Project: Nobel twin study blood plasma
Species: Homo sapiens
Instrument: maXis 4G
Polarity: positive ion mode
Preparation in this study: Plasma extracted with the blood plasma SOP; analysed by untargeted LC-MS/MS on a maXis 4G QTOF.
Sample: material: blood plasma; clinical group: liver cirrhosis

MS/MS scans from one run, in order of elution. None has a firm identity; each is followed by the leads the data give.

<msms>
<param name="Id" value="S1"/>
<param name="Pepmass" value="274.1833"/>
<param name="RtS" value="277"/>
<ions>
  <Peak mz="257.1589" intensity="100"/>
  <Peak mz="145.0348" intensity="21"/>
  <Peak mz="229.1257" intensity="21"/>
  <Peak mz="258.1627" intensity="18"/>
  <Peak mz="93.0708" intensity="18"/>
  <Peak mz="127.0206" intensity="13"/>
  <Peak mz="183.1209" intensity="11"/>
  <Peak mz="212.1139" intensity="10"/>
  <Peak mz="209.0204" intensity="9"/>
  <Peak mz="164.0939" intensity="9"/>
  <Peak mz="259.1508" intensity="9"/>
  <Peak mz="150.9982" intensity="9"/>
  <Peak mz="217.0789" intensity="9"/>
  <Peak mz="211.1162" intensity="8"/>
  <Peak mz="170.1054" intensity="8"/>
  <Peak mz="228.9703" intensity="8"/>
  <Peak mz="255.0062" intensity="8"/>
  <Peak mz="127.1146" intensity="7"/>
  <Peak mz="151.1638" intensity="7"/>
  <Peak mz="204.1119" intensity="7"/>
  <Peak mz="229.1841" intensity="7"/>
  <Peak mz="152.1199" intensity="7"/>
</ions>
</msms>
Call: Tentative composition C14H28NO2S+. This scan alone may not settle the call.

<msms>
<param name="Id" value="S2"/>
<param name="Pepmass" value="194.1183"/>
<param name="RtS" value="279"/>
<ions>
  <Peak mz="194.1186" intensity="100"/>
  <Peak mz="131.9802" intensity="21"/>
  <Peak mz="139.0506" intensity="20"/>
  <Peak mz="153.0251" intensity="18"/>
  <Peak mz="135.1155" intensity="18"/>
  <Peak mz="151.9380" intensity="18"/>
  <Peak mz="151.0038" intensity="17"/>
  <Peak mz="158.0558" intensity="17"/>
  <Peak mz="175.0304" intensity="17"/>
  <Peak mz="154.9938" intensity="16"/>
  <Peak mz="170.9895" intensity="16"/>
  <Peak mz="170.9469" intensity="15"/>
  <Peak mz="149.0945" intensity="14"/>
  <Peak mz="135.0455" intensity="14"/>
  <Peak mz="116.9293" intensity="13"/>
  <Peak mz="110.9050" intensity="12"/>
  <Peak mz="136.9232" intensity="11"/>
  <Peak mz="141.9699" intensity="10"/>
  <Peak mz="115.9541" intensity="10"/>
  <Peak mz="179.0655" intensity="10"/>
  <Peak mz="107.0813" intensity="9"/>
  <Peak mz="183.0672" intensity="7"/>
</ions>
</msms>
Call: Tentative composition C11H16NO2+. This scan alone may not settle the call.

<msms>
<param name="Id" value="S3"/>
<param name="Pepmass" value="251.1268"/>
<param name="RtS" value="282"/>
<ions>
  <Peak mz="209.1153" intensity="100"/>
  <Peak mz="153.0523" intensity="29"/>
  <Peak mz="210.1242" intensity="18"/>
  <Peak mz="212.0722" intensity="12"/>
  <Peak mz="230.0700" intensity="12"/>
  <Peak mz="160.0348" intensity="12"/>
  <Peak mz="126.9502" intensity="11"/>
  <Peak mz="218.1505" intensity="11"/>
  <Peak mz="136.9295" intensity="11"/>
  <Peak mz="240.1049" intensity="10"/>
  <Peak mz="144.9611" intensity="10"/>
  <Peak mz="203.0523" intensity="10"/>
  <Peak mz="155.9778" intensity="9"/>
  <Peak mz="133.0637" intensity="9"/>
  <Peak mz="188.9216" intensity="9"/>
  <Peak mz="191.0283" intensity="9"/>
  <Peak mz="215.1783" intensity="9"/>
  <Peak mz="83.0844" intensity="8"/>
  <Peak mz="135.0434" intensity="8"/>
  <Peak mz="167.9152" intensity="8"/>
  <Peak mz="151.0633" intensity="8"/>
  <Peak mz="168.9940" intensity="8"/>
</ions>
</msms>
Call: Ion formula C14H19O4+; adduct and structure open. This scan alone may not settle the call.

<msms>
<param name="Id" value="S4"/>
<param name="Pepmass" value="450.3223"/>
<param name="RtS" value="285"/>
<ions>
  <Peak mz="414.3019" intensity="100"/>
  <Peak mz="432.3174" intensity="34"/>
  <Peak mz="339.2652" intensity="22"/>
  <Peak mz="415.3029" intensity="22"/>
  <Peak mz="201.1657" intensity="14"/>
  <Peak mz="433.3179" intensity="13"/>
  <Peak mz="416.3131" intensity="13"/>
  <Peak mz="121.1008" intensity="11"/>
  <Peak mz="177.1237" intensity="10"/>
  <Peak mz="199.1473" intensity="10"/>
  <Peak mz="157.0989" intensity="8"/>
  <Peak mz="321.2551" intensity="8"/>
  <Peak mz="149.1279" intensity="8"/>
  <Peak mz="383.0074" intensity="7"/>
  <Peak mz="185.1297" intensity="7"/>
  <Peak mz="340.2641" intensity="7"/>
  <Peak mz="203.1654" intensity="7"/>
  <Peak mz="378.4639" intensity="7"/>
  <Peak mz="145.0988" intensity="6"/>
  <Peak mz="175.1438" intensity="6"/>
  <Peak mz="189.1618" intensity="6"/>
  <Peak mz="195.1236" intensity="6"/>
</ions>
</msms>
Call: Likely formula C26H43NO5 ([M+H]+, ion C26H44NO5+). Likely class: Steroids and steroid derivatives.
Ranked candidates for C26H43NO5 [M+H]+: 30% glycodeoxycholic acid, CC(CCC(=O)NCC(=O)O)C1CCC2C3CCC4CC(O)CCC4(C)C3CC(O)C12C; 9% Glycohyodeoxycholic acid, CC(CCC(=O)NCC(=O)O)C1CCC2C3CC(O)C4CC(O)CCC4(C)C3CCC12C; 61% not listed
Peaks: 121.1008 = C9H13+; 199.1473 = C15H19+; 340.2641 = C23H34NO+ (C3H10O4 lost); 414.3019 = C26H40NO3+ (2 H2O lost)

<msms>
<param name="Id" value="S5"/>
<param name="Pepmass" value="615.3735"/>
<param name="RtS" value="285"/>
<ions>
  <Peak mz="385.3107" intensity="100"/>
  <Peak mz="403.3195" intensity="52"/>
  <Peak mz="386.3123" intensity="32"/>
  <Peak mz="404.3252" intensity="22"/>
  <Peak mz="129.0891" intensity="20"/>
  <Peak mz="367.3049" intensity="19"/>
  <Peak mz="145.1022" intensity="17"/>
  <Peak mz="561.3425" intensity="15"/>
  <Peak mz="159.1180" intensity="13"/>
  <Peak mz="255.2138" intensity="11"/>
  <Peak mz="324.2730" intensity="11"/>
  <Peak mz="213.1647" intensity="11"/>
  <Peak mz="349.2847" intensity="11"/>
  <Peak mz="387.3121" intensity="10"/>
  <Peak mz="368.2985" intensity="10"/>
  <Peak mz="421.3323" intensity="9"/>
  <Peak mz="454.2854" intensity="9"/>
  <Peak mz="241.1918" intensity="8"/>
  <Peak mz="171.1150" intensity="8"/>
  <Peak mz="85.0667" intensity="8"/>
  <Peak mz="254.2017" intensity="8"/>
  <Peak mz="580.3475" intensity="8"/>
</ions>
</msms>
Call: Ion formula C32H55O11+; adduct and structure open. This scan alone may not settle the call.

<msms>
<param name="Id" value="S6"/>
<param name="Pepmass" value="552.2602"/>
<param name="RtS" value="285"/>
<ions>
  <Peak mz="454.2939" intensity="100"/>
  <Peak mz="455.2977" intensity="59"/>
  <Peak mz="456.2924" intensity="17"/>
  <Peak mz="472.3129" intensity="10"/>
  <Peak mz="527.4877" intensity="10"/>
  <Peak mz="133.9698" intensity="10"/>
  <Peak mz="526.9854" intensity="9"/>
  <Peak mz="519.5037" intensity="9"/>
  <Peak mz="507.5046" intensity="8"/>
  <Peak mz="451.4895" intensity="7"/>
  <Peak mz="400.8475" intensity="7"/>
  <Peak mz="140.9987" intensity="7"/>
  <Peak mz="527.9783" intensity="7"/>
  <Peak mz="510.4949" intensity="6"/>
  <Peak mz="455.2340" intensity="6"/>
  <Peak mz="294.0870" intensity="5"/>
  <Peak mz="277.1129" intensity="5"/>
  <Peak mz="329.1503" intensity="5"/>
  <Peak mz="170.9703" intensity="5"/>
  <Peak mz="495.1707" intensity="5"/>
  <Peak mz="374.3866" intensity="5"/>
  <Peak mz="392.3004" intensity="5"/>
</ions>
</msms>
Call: Tentative composition C26H43NNaO8S+. Likely class: Steroids and steroid derivatives.
Peaks: 140.9987 = C4H6NaO2S+; 454.2939 = C26H41NNaO4+ (H2O4S lost)

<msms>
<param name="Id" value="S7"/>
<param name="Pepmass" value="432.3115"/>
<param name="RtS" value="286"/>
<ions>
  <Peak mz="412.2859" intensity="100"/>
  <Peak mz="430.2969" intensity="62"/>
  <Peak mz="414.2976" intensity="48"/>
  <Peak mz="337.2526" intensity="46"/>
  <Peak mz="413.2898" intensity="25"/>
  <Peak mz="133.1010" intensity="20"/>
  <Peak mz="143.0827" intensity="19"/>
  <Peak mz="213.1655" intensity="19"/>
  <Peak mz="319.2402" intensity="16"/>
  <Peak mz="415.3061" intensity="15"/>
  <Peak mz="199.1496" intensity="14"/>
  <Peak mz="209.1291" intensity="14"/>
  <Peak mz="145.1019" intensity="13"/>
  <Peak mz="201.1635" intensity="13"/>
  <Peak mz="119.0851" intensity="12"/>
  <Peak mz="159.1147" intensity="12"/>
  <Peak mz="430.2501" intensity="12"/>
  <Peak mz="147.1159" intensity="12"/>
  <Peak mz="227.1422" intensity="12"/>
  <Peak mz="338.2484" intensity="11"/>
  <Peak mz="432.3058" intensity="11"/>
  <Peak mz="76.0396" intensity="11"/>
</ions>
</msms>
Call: Ion formula C26H42NO4+; adduct and structure open.

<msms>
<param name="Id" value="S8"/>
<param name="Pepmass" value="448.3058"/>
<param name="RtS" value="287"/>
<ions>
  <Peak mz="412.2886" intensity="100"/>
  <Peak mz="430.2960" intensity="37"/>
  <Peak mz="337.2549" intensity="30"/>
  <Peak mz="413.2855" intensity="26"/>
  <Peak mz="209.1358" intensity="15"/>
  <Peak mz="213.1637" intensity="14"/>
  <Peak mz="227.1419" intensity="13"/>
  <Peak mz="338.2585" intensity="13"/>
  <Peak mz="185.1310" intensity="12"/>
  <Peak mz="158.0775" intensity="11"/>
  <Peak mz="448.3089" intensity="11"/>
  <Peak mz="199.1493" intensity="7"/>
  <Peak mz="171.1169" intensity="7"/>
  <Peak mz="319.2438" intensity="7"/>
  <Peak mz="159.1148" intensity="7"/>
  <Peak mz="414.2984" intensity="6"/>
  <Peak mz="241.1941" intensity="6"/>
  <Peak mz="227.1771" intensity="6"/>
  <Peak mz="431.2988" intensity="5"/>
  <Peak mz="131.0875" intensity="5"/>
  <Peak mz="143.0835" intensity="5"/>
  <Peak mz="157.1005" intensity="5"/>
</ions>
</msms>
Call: Ion formula C26H42NO5+; adduct and structure open. This scan alone may not settle the call.

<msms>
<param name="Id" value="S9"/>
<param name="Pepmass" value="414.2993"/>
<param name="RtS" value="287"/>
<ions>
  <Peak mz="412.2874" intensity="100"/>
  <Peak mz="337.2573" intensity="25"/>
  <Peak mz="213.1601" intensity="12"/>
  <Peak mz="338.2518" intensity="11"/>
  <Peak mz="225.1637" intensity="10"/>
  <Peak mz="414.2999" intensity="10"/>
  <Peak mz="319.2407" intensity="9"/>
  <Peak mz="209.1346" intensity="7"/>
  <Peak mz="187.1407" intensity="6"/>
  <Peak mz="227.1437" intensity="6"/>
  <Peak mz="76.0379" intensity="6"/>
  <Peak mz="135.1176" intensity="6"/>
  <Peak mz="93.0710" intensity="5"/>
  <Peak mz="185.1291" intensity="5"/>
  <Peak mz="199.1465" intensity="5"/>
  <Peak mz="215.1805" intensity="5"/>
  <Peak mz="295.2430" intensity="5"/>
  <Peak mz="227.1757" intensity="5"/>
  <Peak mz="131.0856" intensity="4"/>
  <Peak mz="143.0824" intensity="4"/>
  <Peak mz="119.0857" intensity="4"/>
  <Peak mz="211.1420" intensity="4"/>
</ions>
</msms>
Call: Tentative composition C26H40NO3+.

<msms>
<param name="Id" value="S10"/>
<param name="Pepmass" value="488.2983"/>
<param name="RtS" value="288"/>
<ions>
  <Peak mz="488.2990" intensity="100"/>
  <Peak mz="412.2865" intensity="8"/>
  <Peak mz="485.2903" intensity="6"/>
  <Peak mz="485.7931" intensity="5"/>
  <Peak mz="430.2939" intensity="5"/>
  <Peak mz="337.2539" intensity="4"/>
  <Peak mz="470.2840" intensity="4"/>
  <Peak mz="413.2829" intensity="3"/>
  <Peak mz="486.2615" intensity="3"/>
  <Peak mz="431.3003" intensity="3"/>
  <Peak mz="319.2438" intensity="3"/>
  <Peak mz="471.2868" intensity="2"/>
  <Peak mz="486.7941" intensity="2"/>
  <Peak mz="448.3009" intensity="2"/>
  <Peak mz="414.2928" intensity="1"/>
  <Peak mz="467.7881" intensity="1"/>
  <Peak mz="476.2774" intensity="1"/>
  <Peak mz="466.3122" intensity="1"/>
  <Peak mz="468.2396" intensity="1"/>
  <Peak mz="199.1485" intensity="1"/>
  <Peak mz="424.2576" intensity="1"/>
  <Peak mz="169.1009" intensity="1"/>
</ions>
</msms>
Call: Tentative composition C26H43NNaO6+. This scan alone may not settle the call.

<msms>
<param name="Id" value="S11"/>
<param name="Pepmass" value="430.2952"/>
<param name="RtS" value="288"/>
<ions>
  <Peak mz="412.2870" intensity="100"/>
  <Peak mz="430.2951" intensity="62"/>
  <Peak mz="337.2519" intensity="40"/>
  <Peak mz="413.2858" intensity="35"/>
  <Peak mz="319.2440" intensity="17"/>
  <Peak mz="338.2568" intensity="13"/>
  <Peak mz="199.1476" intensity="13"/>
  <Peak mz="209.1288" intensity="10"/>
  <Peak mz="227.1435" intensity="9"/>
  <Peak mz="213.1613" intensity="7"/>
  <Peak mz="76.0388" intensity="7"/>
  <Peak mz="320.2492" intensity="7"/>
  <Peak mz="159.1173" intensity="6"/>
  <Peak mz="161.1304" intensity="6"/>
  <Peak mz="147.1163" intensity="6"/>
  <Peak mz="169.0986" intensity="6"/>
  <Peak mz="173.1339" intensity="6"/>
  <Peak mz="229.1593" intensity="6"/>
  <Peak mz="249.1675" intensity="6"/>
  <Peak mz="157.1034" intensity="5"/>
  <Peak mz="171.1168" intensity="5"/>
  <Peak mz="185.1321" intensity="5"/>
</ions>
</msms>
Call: Tentative composition C26H40NO4+. This scan alone may not settle the call.

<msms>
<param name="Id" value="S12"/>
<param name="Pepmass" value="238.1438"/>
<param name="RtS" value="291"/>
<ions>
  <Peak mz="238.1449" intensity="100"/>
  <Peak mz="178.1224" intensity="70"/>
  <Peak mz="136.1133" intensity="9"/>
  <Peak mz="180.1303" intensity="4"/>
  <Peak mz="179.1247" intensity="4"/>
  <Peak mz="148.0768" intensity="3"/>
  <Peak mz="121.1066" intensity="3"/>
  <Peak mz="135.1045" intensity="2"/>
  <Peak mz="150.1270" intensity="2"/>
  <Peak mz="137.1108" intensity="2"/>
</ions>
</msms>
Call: Likely formula C13H19NO3 ([M+H]+, ion C13H20NO3+). This scan alone may not settle the call.
Peaks: 178.1224 = C11H16NO+ (C2H4O2 lost); 238.1449 = C13H20NO3+ (precursor)

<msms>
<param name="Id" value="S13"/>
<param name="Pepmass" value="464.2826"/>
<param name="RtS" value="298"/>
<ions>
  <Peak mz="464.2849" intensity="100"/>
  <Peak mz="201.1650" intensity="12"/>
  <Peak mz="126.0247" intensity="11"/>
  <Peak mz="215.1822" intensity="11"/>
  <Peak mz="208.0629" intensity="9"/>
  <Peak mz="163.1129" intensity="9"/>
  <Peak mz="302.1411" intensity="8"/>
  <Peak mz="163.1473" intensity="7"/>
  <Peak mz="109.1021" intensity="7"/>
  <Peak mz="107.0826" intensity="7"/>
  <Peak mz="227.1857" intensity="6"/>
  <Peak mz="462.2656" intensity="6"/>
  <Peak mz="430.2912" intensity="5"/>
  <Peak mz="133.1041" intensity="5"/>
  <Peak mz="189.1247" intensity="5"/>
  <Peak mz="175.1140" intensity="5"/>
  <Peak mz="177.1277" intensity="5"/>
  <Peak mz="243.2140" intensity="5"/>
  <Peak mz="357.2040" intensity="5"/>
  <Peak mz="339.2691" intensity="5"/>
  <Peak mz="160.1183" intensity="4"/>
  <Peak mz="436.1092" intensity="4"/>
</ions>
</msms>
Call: Ion formula C26H42NO4S+; adduct and structure open.

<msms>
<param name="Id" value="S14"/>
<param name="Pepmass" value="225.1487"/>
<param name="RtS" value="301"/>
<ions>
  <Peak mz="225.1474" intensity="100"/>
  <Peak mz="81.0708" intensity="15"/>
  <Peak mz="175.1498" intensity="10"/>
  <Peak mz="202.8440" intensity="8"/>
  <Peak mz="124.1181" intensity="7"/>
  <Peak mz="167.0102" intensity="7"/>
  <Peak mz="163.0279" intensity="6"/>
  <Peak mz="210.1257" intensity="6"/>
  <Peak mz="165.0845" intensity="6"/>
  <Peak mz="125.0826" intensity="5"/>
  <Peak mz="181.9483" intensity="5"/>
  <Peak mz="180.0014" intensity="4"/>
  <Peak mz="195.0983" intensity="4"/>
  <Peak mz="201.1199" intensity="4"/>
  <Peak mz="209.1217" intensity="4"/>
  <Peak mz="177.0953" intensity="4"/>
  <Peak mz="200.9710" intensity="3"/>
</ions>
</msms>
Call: Tentative composition C13H21O3+. This scan alone may not settle the call.

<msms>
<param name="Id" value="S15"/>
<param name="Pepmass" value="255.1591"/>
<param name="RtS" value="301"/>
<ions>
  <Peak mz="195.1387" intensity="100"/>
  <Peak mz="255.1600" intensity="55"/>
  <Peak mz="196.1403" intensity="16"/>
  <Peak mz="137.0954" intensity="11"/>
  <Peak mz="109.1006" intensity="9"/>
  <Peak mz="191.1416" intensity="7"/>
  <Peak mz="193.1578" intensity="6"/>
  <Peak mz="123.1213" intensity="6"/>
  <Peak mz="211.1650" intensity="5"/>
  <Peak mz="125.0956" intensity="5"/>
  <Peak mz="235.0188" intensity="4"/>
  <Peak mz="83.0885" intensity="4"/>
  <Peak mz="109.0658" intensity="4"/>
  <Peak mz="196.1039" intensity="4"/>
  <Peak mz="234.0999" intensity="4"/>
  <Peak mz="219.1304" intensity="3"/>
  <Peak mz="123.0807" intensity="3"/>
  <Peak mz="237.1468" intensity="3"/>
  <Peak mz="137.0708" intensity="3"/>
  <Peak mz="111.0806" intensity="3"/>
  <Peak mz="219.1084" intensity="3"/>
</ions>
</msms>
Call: Tentative composition C14H23O4+.
Peaks: 109.1006 = C8H13+ (C6H10O4 lost); 125.0956 = C8H13O+ (C6H10O3 lost); 137.0954 = C9H13O+ (C5H10O3 lost); 193.1578 = C13H21O+ (CH2O3 lost); 195.1387 = C12H19O2+ (C2H4O2 lost); 255.1600 = C14H23O4+ (precursor)

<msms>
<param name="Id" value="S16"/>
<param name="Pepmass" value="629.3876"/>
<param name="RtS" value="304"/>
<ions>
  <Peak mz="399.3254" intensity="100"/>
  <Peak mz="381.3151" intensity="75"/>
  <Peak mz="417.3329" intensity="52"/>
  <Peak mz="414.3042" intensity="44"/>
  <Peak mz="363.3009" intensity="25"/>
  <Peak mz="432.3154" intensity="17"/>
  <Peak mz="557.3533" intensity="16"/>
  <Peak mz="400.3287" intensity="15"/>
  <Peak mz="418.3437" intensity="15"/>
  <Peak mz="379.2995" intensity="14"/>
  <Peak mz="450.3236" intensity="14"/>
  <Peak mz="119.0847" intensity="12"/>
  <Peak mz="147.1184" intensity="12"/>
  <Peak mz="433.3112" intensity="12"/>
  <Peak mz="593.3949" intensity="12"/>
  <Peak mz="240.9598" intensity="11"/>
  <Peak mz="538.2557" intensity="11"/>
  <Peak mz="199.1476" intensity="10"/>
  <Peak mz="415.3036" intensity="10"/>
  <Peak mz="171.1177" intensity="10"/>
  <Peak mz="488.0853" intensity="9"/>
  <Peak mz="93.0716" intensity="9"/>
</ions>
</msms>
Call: Tentative composition C33H57O11+. This scan alone may not settle the call.

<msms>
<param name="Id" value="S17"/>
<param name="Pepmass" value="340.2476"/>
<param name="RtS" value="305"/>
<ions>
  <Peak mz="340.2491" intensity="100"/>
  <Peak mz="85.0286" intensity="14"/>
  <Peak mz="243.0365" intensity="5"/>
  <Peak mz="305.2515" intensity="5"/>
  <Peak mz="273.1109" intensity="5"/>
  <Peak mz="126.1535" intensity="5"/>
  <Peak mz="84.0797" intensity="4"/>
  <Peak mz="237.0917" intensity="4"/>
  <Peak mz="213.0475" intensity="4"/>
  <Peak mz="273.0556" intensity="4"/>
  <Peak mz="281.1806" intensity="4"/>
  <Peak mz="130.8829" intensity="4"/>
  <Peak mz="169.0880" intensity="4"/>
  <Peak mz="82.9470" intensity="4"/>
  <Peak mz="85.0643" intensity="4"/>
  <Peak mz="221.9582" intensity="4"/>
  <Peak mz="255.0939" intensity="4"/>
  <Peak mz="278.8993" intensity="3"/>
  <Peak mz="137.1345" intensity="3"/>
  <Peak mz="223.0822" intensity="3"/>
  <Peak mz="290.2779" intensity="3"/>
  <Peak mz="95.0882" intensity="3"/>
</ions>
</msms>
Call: Tentative composition C19H34NO4+.

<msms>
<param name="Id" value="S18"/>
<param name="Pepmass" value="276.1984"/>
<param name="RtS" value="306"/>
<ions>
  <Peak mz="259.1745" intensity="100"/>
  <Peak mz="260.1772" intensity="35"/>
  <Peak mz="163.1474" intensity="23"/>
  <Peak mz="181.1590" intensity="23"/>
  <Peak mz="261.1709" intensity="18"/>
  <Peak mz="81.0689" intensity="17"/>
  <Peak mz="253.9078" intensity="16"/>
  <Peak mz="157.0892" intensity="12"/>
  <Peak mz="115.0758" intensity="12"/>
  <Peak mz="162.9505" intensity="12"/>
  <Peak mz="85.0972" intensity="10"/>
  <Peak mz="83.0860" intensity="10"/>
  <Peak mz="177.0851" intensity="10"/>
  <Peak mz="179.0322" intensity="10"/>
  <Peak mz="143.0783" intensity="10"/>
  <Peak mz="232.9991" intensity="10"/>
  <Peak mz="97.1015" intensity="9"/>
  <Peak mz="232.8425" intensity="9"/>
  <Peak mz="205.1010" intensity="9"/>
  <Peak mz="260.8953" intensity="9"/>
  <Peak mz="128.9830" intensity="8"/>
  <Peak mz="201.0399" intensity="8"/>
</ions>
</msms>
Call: Fragments with one fitting formula: 115.0758 C6H11O2+, 97.1015 C7H13+, 83.0860 C6H11+. No formula scored well. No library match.

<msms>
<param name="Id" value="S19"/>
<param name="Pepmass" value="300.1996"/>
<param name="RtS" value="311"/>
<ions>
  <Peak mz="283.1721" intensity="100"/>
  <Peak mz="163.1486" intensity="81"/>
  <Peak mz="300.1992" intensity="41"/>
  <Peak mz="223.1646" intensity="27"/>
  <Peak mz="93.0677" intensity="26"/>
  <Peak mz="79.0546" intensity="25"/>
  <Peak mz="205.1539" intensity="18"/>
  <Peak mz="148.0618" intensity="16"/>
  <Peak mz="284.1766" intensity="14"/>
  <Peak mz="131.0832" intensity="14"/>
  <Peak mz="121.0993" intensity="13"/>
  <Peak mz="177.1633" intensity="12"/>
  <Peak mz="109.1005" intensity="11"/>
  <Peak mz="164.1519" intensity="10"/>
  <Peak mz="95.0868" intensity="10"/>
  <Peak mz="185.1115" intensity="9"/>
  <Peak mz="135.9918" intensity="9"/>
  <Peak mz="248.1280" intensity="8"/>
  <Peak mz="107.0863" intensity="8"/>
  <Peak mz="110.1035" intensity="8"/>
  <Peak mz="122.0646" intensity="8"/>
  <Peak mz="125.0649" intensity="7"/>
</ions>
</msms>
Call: Tentative composition C16H30NO2S+.
Peaks: 79.0546 = C6H7+; 107.0863 = C8H11+ (C8H19NO2S lost); 109.1005 = C8H13+ (C8H17NO2S lost); 163.1486 = C12H19+ (C4H11NO2S lost); 177.1633 = C13H21+ (C3H9NO2S lost); 283.1721 = C16H27O2S+ (NH3 lost); 300.1992 = C16H30NO2S+ (precursor)

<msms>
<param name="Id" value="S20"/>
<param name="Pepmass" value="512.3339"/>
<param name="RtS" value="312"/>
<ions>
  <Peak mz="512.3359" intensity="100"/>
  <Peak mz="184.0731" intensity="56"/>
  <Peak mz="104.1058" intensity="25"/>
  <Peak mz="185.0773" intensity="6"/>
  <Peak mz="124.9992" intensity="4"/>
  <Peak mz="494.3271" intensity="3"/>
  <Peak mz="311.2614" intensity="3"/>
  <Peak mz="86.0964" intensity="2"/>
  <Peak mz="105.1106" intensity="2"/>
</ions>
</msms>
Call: Likely formula C24H50NO8P ([M+H]+, ion C24H51NO8P+). This scan alone may not settle the call.
Peaks: 124.9992 = C2H6O4P+; 184.0731 = C5H15NO4P+; 512.3359 = C24H51NO8P+ (precursor)

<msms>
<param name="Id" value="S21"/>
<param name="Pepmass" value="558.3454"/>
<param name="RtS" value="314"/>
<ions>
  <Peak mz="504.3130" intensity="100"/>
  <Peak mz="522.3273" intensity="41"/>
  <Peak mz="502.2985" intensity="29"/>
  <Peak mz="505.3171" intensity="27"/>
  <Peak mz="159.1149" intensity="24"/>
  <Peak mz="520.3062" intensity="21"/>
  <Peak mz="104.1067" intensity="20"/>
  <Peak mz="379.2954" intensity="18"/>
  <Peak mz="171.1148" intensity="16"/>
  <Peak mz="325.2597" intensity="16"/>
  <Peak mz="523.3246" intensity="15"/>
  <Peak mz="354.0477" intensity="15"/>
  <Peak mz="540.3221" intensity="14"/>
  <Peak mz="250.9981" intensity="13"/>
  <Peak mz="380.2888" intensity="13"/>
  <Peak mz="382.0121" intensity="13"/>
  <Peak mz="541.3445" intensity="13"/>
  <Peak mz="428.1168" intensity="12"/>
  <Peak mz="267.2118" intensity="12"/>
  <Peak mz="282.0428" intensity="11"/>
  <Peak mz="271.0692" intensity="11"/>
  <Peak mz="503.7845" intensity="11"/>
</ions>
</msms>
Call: Tentative composition C29H52NO7S+.

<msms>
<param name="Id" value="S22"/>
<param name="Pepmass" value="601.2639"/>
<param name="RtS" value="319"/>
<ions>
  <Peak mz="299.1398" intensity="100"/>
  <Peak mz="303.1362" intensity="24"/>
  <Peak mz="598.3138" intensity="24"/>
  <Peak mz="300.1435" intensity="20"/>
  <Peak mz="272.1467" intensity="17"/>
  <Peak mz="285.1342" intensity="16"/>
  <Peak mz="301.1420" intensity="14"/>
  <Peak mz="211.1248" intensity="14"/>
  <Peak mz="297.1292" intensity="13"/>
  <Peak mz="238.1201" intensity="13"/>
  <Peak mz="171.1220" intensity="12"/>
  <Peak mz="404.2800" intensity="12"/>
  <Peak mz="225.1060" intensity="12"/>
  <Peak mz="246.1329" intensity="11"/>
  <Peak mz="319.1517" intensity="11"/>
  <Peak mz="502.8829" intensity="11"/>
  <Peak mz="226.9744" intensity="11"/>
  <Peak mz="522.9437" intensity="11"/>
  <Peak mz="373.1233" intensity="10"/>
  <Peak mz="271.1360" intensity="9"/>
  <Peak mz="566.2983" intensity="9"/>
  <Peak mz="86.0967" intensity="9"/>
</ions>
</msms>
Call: Tentative composition C33H37N4O7+. This scan alone may not settle the call.
Peaks: 86.0967 = C5H12N+; 238.1201 = C13H18O4+•; 246.1329 = C11H20NO5+; 272.1467 = C11H20N4O4+•; 299.1398 = C17H19N2O3+; 303.1362 = C19H17N3O+•; 319.1517 = C16H21N3O4+•
